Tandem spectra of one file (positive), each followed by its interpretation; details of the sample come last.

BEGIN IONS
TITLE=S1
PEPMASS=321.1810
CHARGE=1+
138.0909 26 C8H12NO+
152.0701 20 C8H10NO2+
164.0701 100 C9H10NO2+
165.0735 7
184.0963 5 C9H14NO3+
196.0963 33 C10H14NO3+
289.1538 5 C16H21N2O3+ loss of CH4O
321.1801 7 C17H25N2O4+ precursor
END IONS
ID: Composition C17H25N2O4+; not identified further. A better scan would help confirm this. Confidence 0.93. tR 5.2 min.

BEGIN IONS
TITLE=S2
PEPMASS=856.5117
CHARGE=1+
87.0435 15 C4H7O2+
89.0592 36 C4H9O2+
113.0591 4
117.0540 100 C5H9O3+
133.0854 36 C6H13O3+
161.0800 9 C7H13O4+
177.1117 5 C8H17O4+
END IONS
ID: [M+NH4]+ of C37H74O20; best candidate, uncertain: COC(=O)COCCOCCOCCOCCOCCOCCOCCOCCOCCOCCOCCOCCOCCOCCOCCOCCOCCO. Class: Carboxylic acids and derivatives. Confidence 0.52. tR 5.2 min.
Chance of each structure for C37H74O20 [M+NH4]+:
COC(=O)COCCOCCOCCOCCOCCOCCOCCOCCOCCOCCOCCOCCOCCOCCOCCOCCOCCO 0.52
O=C(O)CCOCCOCCOCCOCCOCCOCCOCCOCCOCCOCCOCCOCCOCCOCCOCCOCCOCCO 0.07
none of these 0.41

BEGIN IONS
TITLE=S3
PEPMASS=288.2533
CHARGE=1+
104.0700 2 C4H10NO2+
270.2419 19 C16H32NO2+ loss of H2O
271.2452 4
288.2523 100 C16H34NO3+ precursor
END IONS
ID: Likely formula C16H33NO3 ([M+H]+, ion C16H34NO3+). Confidence 0.88. tR 5.3 min.
Chance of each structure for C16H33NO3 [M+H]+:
carboxymethyl-(2-hydroxydodecyl)-dimethylazanium, CCCCCCCCCCC(O)C[N+](C)(C)CC(=O)[O-] 0.14
3-[2-hydroxydodecyl(methyl)amino]propanoic acid, CCCCCCCCCCC(O)CN(C)CCC(=O)O 0.06
none of these 0.80

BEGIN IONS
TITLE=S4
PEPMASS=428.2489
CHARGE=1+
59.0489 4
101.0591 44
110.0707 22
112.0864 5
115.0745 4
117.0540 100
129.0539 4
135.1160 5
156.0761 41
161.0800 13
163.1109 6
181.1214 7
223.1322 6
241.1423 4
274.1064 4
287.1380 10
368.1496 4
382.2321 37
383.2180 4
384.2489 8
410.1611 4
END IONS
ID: Fragments with one fitting formula: 163.1109 C11H15O+, 161.0800 C7H13O4+, 156.0761 C6H10N3O2+, 117.0540 C5H9O3+, 110.0707 C5H8N3+, 101.0591 C5H9O2+. tR 5.4 min.

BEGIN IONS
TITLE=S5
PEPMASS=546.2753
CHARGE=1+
59.0492 3
71.0489 4 C4H7O+
117.0540 100 C5H9O3+
129.0538 19 C6H9O3+
161.0797 12 C7H13O4+
219.0865 5
546.2813 15
END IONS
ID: Ion formula probably C22H44NO14+. Confidence 0.51. tR 5.4 min.

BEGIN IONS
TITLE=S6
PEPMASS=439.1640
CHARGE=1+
97.0751 9 C5H9N2+
98.0594 13 C5H8NO+
114.1019 24 C5H12N3+
115.0743 5 C6H11O2+
115.0861 10 C5H11N2O+
131.1277 4 C5H15N4+
140.0809 6 C6H10N3O+
157.1079 26 C6H13N4O+
192.0804 19 C14H10N+
207.0909 100 C14H11N2+
235.0970 18 C14H11N4+
237.0876 4
239.1049 5
246.2047 6
247.2076 5
263.0564 20 C13H12ClN2O2+
265.0850 95 C14H16ClNO2+•
283.0956 31
291.0638 26 C13H12ClN4O2+
309.0731 5
375.1346 5
395.2048 8
404.1583 15
421.1793 7
421.2299 4
422.1618 7
END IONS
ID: Ion formula probably C22H24ClN6O2+. Confidence 0.60. tR 5.4 min.
Chance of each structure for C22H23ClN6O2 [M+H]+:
CCCC(O)c1nc(Cl)c(CO)n1Cc1ccc(-c2ccccc2-c2nn[nH]n2)cc1 0.31
CC(O)CCc1nc(Cl)c(CO)n1Cc1ccc(-c2ccccc2-c2nn[nH]n2)cc1 0.18
none of these 0.51

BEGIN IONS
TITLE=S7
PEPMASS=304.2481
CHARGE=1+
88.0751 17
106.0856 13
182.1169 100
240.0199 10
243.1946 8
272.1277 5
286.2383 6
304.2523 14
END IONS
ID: Ion formula probably C16H34NO4+. tR 5.7 min.

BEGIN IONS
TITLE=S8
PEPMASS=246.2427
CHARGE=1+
130.1221 1 C7H16NO+
183.1739 4 C12H23O+ loss of C2H9NO
184.1774 1
205.0850 1
210.2213 1 C14H28N+ loss of 2 H2O
215.1180 2
228.2317 8 C14H30NO+ loss of H2O
229.2352 2
246.2422 100 C14H32NO2+ precursor
END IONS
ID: Likely formula C14H31NO2 ([M+H]+, ion C14H32NO2+). Confidence 0.84. tR 5.7 min.

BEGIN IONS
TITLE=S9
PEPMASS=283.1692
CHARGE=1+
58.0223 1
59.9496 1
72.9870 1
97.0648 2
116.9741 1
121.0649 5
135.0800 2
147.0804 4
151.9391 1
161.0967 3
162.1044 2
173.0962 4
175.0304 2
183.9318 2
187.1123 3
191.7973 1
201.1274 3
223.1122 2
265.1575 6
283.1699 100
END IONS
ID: Precursor loses H2O to 265.1575. Fragments with one fitting formula: 135.0800 C9H11O+, 97.0648 C6H9O+. tR 5.7 min.

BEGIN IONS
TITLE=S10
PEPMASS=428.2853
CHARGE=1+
68.0109 3
91.0486 3
115.0752 8 C6H11O2+
129.0905 100 C7H13O2+
130.0856 4
131.9520 3
151.0746 3
156.0770 6
158.1178 12 C8H16NO2+
173.0430 3
182.1902 4
199.0558 4
270.9371 4
296.0167 6
303.1335 9
343.3921 4
382.2290 9
396.1464 7
410.1567 4
410.2034 4
END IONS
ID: Likely formula C19H38O9 ([M+NH4]+, ion C19H42NO9+). A better scan would help confirm this. Confidence 0.93. tR 5.9 min.
Chance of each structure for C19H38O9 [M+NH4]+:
CCCCC(=O)OCCOCCOCCOCCOCCOCCOCCO 0.12
none of these 0.88

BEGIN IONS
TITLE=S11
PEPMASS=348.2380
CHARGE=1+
229.1431 100 C12H21O4+
230.1463 16
348.2384 20 C17H34NO6+ precursor
END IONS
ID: Ion formula probably C17H34NO6+. Confidence 0.67. tR 5.9 min.

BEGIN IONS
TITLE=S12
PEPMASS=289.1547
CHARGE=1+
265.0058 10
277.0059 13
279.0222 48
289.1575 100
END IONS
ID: Composition C16H21N2O3+; not identified further. A better scan would help confirm this. tR 6.0 min.

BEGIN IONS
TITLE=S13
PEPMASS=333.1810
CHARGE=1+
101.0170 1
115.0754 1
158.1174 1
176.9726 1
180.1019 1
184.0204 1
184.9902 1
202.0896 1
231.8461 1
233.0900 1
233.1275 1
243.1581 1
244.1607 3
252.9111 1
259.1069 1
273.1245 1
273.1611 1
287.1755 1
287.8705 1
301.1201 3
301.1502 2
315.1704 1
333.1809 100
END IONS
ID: Composition C18H25N2O4+; not identified further. A better scan would help confirm this. tR 6.0 min.

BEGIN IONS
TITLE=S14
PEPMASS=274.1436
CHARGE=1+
86.0960 7 C5H12N+
112.0752 4 C6H10NO+
123.0436 3 C7H7O2+
147.0437 2
152.1066 5 C9H14NO+
161.0593 2 C10H9O2+
189.0542 52 C11H9O3+ loss of C5H11N
190.0575 5
274.1432 100 C16H20NO3+ precursor
END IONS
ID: [M+H]+ of C16H19NO3; best candidate, uncertain: O=C(C=CC=Cc1ccc(O)c(O)c1)N1CCCCC1. Class: Piperidines. Confidence 0.66. tR 6.0 min.
Chance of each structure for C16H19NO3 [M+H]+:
O=C(C=CC=Cc1ccc(O)c(O)c1)N1CCCCC1 0.66
none of these 0.34

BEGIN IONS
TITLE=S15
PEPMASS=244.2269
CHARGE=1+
226.2160 2 C14H28NO+ loss of H2O
227.1178 1
244.2265 100 C14H30NO2+ precursor
END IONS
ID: Composition C14H30NO2+; not identified further. A better scan would help confirm this. Confidence 0.96. tR 6.0 min.

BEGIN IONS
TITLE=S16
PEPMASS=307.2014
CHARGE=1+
122.0954 6 C8H12N+
126.0899 4 C7H12NO+
164.1065 4 C10H14NO+
182.1168 61 C10H16NO2+
247.1797 16 C15H23N2O+ loss of C2H4O2
307.2009 100 C17H27N2O3+ precursor
END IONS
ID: Likely formula C17H26N2O3 ([M+H]+, ion C17H27N2O3+). Confidence 0.81. tR 6.1 min.

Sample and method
Source given for the study: environmental samples
MS platform: LTQ Orbitrap Elite
Study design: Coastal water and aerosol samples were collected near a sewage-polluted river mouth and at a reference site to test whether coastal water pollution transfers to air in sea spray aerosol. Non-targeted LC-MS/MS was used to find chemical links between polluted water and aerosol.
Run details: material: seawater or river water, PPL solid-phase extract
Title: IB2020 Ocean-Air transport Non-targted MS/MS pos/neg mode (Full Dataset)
